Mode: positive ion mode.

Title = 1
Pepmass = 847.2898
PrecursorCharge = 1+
  847.2914  42 (precursor)
  749.3116  83 (C32H45N8O13+ loss of H3PO4)
  701.2206  36
  603.2437  49
  474.1916  100
  439.1537  30
  345.1566  40
  328.1194  78 (C19H14N5O+)
  310.1057  35
  282.1100  21
  276.1353  50
  259.1082  32 (C14H15N2O3+)
  258.1096  30
  241.0826  22
  165.1025  31 (C9H13N2O+)
  147.0765  52 (C5H11N2O3+)
  130.0499  31 (C5H8NO3+)
  120.0808  82 (C8H10N+)
Call: C32H48N8O17P+; most likely C32H47N8O17P as [M+H]+. No structure assigned. Estimated probability 0.82. Elutes at 1.8 min.
Candidates for C32H47N8O17P [M+H]+, with the chance of each: NC(=O)CCC(NC(=O)C(CCC(=O)O)NC(=O)C(CCC(=O)O)NC(=O)C(COP(=O)(O)O)NC(=O)C(CCC(N)=O)NC(=O)C(N)Cc1ccccc1)C(=O)O (in silico) (0.14); none of these (0.86)

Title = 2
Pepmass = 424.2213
  187.1080  19 (C8H15N2O3+)
  185.0928  6 (C8H13N2O3+)
  181.0974  10 (C9H13N2O2+)
  147.0767  9 (C5H11N2O3+)
  136.0759  10 (C8H10NO+)
  130.0500  27 (C5H8NO3+)
  129.1023  24 (C6H13N2O+)
  125.1073  12 (C7H13N2+)
  120.0807  29 (C8H10N+)
  110.0712  15 (C5H8N3+)
  102.0549  14 (C4H8NO2+)
  101.0709  7 (C4H9N2O+)
  86.0963  29 (C5H12N+)
  84.0807  33 (C5H10N+)
  84.0443  52 (C4H6NO+)
  72.0807  12 (C4H10N+)
  71.0684  7
  70.0650  100 (C4H8N+)
Call: Best ion formula, uncertain: C19H30N5O6+. Estimated probability 0.56. Elutes at 1.8 min.

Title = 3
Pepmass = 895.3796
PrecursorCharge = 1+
  895.3772  67 (precursor)
  749.3080  29
  621.2512  23
  620.2528  28 (C23H38N7O13+)
  474.1880  38
  369.1411  27
  346.1260  27
  276.1350  64 (C14H18N3O3+)
  275.1358  30
  259.1072  21 (C14H15N2O3+)
  258.1088  69 (C10H16N3O5+)
  257.1248  50 (C10H17N4O4+)
  241.0822  41 (C10H13N2O5+)
  240.0983  42 (C10H14N3O4+)
  217.0822  29 (C8H13N2O5+)
  165.1024  41 (C9H13N2O+)
  147.0764  39 (C5H11N2O3+)
  120.0807  100 (C8H10N+)
Call: Best ion formula, uncertain: C37H55N10O16+. Estimated probability 0.68. Elutes at 1.8 min.

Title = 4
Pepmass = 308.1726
  308.1726  17 (precursor)
  195.1128  100 (C10H15N2O2+ loss of C4H7N3O)
  167.1180  21 (C9H15N2O+ loss of C5H7N3O2)
  162.0220  4
  130.0862  6 (C6H12NO2+ loss of C8H10N4O)
  129.1020  25 (C6H13N2O+ loss of C8H9N3O2)
  125.0707  15 (C6H9N2O+ loss of C8H13N3O2)
  123.0789  5
  122.0710  11 (C6H8N3+ loss of C8H14N2O3)
  110.0711  13 (C5H8N3+ loss of C9H14N2O3)
  98.0598  11 (C5H8NO+)
  86.0961  29 (C5H12N+)
  84.0805  49 (C5H10N+)
  84.0441  18 (C4H6NO+)
  76.0213  13
  72.0805  15 (C4H10N+)
  70.0649  80 (C4H8N+)
  69.0696  4 (C5H9+)
Call: C14H22N5O3+; most likely C14H21N5O3 as [M+H]+. No structure assigned. A better scan would help confirm this. Estimated probability 0.72. Elutes at 1.8 min.

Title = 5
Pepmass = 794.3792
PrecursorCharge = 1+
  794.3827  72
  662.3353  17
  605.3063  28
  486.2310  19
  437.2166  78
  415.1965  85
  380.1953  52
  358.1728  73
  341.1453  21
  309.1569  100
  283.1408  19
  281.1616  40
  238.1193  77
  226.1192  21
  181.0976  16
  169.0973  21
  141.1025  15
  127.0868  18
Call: Precursor loses C5H8O4 to 662.3353. Fragments with one fitting formula: 169.0973 C8H13N2O2+, 141.1025 C7H13N2O+, 127.0868 C6H11N2O+. Formula: undetermined. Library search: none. Elutes at 1.8 min.

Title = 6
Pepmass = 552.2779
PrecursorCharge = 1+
  552.2781  11 (precursor)
  463.2288  13 (C21H31N6O6+ loss of C3H7NO2)
  392.1931  53 (C18H26N5O5+ loss of C6H12N2O3)
  335.1711  45
  307.1765  24 (C15H23N4O3+)
  295.1395  4
  264.1345  41 (C13H18N3O3+)
  238.1186  5 (C11H16N3O3+)
  236.1395  30 (C12H18N3O2+)
  167.0815  100 (C8H11N2O2+)
  155.0816  4 (C7H11N2O2+)
  139.0865  17 (C7H11N2O+)
  129.1022  6 (C6H13N2O+)
  111.0916  16 (C6H11N2+)
  110.0713  5 (C5H8N3+)
  84.0807  6 (C5H10N+)
  84.0444  5 (C4H6NO+)
Call: Best ion formula, uncertain: C24H38N7O8+. This ion alone may not settle the call. Estimated probability 0.53. Elutes at 1.8 min.

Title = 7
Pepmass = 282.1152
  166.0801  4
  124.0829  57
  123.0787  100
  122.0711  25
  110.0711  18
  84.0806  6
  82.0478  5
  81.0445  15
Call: Fragments with one fitting formula: 122.0711 C6H8N3+, 110.0711 C5H8N3+, 84.0806 C5H10N+, 81.0445 C4H5N2+. Formula: undetermined. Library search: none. Elutes at 1.8 min.

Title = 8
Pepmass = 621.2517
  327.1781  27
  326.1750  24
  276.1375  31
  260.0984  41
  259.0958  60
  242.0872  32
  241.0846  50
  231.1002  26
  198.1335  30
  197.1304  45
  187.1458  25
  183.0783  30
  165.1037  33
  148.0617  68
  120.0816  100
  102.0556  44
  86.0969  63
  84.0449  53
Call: Fragments with one fitting formula: 148.0617 C6H6N5+, 86.0969 C5H12N+, 84.0449 C4H6NO+. Formula: undetermined. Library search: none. Elutes at 1.8 min.

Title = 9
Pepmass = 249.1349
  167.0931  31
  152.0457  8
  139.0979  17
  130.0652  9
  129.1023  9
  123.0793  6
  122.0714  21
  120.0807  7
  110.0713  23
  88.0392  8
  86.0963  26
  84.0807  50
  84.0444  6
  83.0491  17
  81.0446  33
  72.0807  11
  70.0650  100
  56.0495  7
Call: Ranked ion formulas (unconfirmed): C12H17N4O2+, score 0.80. Assuming C12H17N4O2+: peaks explained: 167.0931 C7H11N4O+, 152.0457 C6H6N3O2+, 139.0979 C6H11N4+, 130.0652 C9H8N+, 129.1023 C6H13N2O+, 122.0714 C6H8N3+, 120.0807 C8H10N+, 110.0713 C5H8N3+, 88.0392 C3H6NO2+, 86.0963 C5H12N+, 84.0807 C5H10N+, 84.0444 C4H6NO+, 83.0491 C5H7O+, 81.0446 C4H5N2+, 72.0807 C4H10N+, 70.0650 C4H8N+, 56.0495 C3H6N+. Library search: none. Elutes at 1.8 min.

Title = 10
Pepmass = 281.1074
  281.1072  9 (precursor)
  165.0774  7 (C7H9N4O+ loss of C5H8OS)
  123.0790  100 (C6H9N3+•)
  122.0714  27 (C6H8N3+ loss of C6H9NO2S)
  81.0448  12 (C4H5N2+)
Call: Tentatively Cc1ncc(Cn2c(C)c(CCO)sc2=O)c(N)n1 (C12H16N4O2S, [M+H]+). Estimated probability 0.66. Elutes at 1.8 min.
Candidates for C12H16N4O2S [M+H]+, with the chance of each: Cc1ncc(Cn2c(C)c(CCO)sc2=O)c(N)n1 (0.66); none of these (0.34)

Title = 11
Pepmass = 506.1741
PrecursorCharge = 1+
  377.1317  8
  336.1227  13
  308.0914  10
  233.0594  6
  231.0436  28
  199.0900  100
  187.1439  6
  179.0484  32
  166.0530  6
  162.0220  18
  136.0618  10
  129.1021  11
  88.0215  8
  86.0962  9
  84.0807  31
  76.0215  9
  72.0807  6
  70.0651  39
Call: Fragments with one fitting formula: 136.0618 C5H6N5+, 129.1021 C6H13N2O+, 86.0962 C5H12N+, 84.0807 C5H10N+, 72.0807 C4H10N+, 70.0651 C4H8N+. Formula: undetermined. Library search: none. Elutes at 1.8 min.

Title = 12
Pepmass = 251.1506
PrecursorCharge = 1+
  251.1508  20 (precursor)
  223.1559  27 (C11H19N4O+ loss of CO)
  124.0870  38 (C6H10N3+ loss of C6H9NO2)
  123.0792  43 (C6H9N3+•)
  122.0714  76 (C6H8N3+ loss of C6H11NO2)
  110.0714  12 (C5H8N3+ loss of C7H11NO2)
  102.0914  19 (C5H12NO+ loss of C7H7N3O)
  84.0808  6 (C5H10N+ loss of C7H9N3O2)
  81.0447  100 (C4H5N2+ loss of C8H14N2O2)
  70.0652  4 (C4H8N+ loss of C8H11N3O2)
Call: C12H19N4O2+; most likely C12H18N4O2 as [M+H]+. No structure assigned. Likely class: Diazines. Estimated probability 0.73. Elutes at 1.8 min.
Candidates for C12H18N4O2 [M+H]+, with the chance of each: CC(=CCCO)N(C=O)Cc1cnc(C)nc1N (0.19); CCC(=O)C(C)N(C=O)Cc1cnc(C)nc1N (in silico) (0.09); none of these (0.72)

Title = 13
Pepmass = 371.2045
  343.2088  8 (C14H27N6O4+ loss of CO)
  272.1357  77 (C10H18N5O4+ loss of C5H9NO)
  255.1090  100 (C10H15N4O4+ loss of C5H12N2O)
  228.1821  9 (C10H22N5O+ loss of C5H5NO4)
  213.0872  16 (C9H13N2O4+ loss of C6H14N4O)
  212.1033  5 (C9H14N3O3+ loss of C6H13N3O2)
  195.0765  7 (C9H11N2O3+ loss of C6H16N4O2)
  185.1036  4 (C7H13N4O2+ loss of C8H14N2O3)
  138.0663  10 (C6H8N3O+)
  129.1023  8 (C6H13N2O+)
  115.0866  10 (C5H11N2O+)
  112.0869  7 (C5H10N3+)
  110.0713  15 (C5H8N3+)
  86.0964  10 (C5H12N+)
  84.0808  16 (C5H10N+)
  84.0444  6 (C4H6NO+)
  72.0808  10 (C4H10N+)
  70.0651  45 (C4H8N+)
Call: Tentatively Asp-Arg-Val, CC(C)C(NC(=O)C(CCCN=C(N)N)NC(=O)C(N)CC(=O)O)C(=O)O or a related isomer (C15H28N6O6, [M+H-H2O]+). Estimated probability 0.50. Elutes at 1.9 min.
Candidates for C15H28N6O6 [M+H-H2O]+, with the chance of each: Asp-Arg-Val, CC(C)C(NC(=O)C(CCCN=C(N)N)NC(=O)C(N)CC(=O)O)C(=O)O (0.10); none of these (0.90)

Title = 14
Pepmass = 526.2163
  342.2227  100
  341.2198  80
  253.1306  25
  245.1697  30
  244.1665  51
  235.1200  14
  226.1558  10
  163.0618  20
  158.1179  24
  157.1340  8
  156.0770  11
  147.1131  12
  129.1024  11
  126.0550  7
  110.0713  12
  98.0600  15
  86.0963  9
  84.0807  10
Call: Fragments with one fitting formula: 158.1179 C8H16NO2+, 157.1340 C8H17N2O+, 156.0770 C6H10N3O2+, 147.1131 C6H15N2O2+, 129.1024 C6H13N2O+, 126.0550 C6H8NO2+, 110.0713 C5H8N3+, 98.0600 C5H8NO+, 86.0963 C5H12N+, 84.0807 C5H10N+. Formula: undetermined. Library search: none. Elutes at 1.9 min.

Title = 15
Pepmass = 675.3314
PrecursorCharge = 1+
  675.3318  5 (precursor)
  402.1983  15
  384.1881  34
  374.2049  5
  366.1774  5
  356.1931  5 (C15H26N5O5+)
  303.1304  32
  285.1199  73
  274.1403  100
  268.0931  14 (C11H14N3O5+)
  257.1249  5 (C10H17N4O4+)
  256.1295  9 (C11H18N3O4+)
  217.1188  7
  202.0826  28 (C7H12N3O4+)
  185.0559  4 (C7H9N2O4+)
  169.0975  30 (C8H13N2O2+)
  141.1025  24 (C7H13N2O+)
  129.1024  5 (C6H13N2O+)
Call: C27H47N8O12+; most likely C27H46N8O12 as [M+H]+. No structure assigned. Estimated probability 0.85. Elutes at 1.9 min.

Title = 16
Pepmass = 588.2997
  404.1806  22 (C17H28N2O9+•)
  308.0930  45
  302.1725  19 (C14H20N7O+)
  299.1725  18 (C13H23N4O4+)
  290.1362  100 (C12H16N7O2+)
  233.0603  23 (C16H9O2+)
  185.0928  24 (C8H13N2O3+)
  179.0491  69 (C13H7O+)
  167.0932  88 (C7H11N4O+)
  162.0223  30
  157.1338  40 (C8H17N2O+)
  157.0973  17 (C7H13N2O2+)
  129.1023  35 (C6H13N2O+)
  115.0214  52
  87.0553  17 (C3H7N2O+)
  86.0964  41 (C5H12N+)
  84.0808  29 (C5H10N+)
  76.0215  17
Call: Best ion formula, uncertain: C24H42N7O10+. A better scan would help confirm this. Estimated probability 0.66. Elutes at 1.9 min.

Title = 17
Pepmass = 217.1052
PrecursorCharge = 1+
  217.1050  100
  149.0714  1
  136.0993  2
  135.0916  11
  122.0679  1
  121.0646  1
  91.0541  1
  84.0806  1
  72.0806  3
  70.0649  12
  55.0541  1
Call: Fragments with one fitting formula: 135.0916 C8H11N2+, 91.0541 C7H7+, 84.0806 C5H10N+, 72.0806 C4H10N+, 70.0649 C4H8N+, 55.0541 C4H7+. Formula: undetermined. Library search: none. Elutes at 1.9 min.

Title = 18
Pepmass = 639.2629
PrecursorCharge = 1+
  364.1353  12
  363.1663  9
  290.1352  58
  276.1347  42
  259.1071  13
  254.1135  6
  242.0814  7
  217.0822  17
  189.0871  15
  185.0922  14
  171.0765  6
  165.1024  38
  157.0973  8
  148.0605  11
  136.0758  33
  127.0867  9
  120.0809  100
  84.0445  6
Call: Fragments with one fitting formula: 171.0765 C7H11N2O3+, 165.1024 C9H13N2O+, 157.0973 C7H13N2O2+, 148.0605 C5H10NO4+, 136.0758 C8H10NO+, 127.0867 C6H11N2O+, 120.0809 C8H10N+, 84.0445 C4H6NO+. Formula: undetermined. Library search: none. Elutes at 1.9 min.

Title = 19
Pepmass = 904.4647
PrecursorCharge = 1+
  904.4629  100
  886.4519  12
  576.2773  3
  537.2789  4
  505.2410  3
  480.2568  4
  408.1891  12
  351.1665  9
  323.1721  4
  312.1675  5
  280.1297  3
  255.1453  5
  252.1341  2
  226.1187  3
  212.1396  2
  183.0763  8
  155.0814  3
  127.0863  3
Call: Precursor loses H2O to 886.4519. Fragments with one fitting formula: 155.0814 C7H11N2O2+, 127.0863 C6H11N2O+. Formula: undetermined. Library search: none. Elutes at 2.0 min.

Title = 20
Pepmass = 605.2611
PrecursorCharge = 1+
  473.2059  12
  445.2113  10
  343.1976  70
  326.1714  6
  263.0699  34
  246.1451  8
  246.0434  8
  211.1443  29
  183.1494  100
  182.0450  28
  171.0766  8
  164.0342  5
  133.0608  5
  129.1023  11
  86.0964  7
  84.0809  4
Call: Fragments with one fitting formula: 171.0766 C7H11N2O3+, 129.1023 C6H13N2O+, 86.0964 C5H12N+. Formula: undetermined. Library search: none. Elutes at 2.0 min.

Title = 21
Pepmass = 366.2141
  269.1610  6 (C12H21N4O3+ loss of C5H7NO)
  251.1503  27 (C12H19N4O2+ loss of C5H9NO2)
  235.1191  8 (C11H15N4O2+ loss of C6H13NO2)
  234.1239  15 (C12H16N3O2+ loss of C5H12N2O2)
  223.1557  12 (C11H19N4O+ loss of C6H9NO3)
  183.1494  9 (C10H19N2O+ loss of C7H9N3O3)
  178.1341  9 (C10H16N3+ loss of C7H12N2O4)
  166.0612  23 (C7H8N3O2+)
  156.0768  92 (C6H10N3O2+)
  129.1022  7 (C6H13N2O+)
  122.0713  5 (C6H8N3+)
  110.0713  100 (C5H8N3+)
  95.0604  8 (C5H7N2+)
  86.0964  18 (C5H12N+)
  84.0808  10 (C5H10N+)
  72.0808  4 (C4H10N+)
  70.0651  48 (C4H8N+)
Call: Tentatively CC(C)CC(NC(=O)C1CCCN1)C(=O)NC(Cc1cnc[nH]1)C(=O)O or a related isomer (C17H27N5O4, [M+H]+). Likely class: Carboxylic acids and derivatives. Estimated probability 0.51. Elutes at 2.0 min.
Candidates for C17H27N5O4 [M+H]+, with the chance of each: CC(C)CC(NC(=O)C1CCCN1)C(=O)NC(Cc1cnc[nH]1)C(=O)O (0.18); CCC(C)C(NC(=O)C1CCCN1)C(=O)NC(Cc1cnc[nH]1)C(=O)O (0.08); none of these (0.74)

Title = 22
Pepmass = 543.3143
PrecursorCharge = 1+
  543.3130  5 (precursor)
  244.1296  100 (C10H18N3O4+)
  238.1556  4 (C12H20N3O2+)
  227.1034  4
  201.1236  27 (C9H17N2O3+)
  156.1021  5 (C8H14NO2+)
  147.0764  18 (C5H11N2O3+)
  130.0497  5 (C5H8NO3+)
  129.1020  12 (C6H13N2O+)
  110.0711  6 (C5H8N3+)
  86.0962  6 (C5H12N+)
  84.0805  13 (C5H10N+)
Call: Tentatively CCC(C)C(NC(=O)C(CO)NC(=O)C(N)C(C)C)C(=O)N1CCCC1C(=O)NC(CCC(N)=O)C(=O)O or a related isomer (C24H42N6O8, [M+H]+). Estimated probability 0.51. Elutes at 2.0 min.

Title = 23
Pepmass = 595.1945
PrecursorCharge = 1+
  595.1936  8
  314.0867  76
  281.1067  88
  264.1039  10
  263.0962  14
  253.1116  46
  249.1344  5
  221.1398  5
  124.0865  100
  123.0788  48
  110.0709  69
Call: Fragments with one fitting formula: 124.0865 C6H10N3+, 110.0709 C5H8N3+. Formula: undetermined. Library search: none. Elutes at 2.0 min.

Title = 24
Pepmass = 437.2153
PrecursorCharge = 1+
  437.2170  15 (precursor)
  322.1890  6
  290.1475  11
  255.1097  4 (C10H15N4O4+ loss of C9H14N2O2)
  175.1194  7 (C6H15N4O2+)
  156.0769  100 (C6H10N3O2+)
  110.0712  75 (C5H8N3+)
  86.0963  27 (C5H12N+)
  84.0806  4 (C5H10N+)
  70.0650  18 (C4H8N+)
Call: Best ion formula, uncertain: C19H29N6O6+. Estimated probability 0.70. Elutes at 2.0 min.

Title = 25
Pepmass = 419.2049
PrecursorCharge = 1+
  173.1291  4 (C8H17N2O2+)
  167.0820  4 (C8H11N2O2+)
  129.1024  7 (C6H13N2O+)
  110.0713  100 (C5H8N3+)
  86.0964  23 (C5H12N+)
  86.0600  6 (C4H8NO+)
  84.0807  9 (C5H10N+)
  84.0444  11 (C4H6NO+)
  72.0807  8 (C4H10N+)
  70.0651  43 (C4H8N+)
Call: Best ion formula, uncertain: C19H27N6O5+. This ion alone may not settle the call. Estimated probability 0.64. Elutes at 2.0 min.

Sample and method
Source: Escherichia coli
Acquired on: Orbitrap ID-X
Sample metadata: extract: XAD resin; method: Orbitrap ID-X LC-MS/MS; medium: M20
Data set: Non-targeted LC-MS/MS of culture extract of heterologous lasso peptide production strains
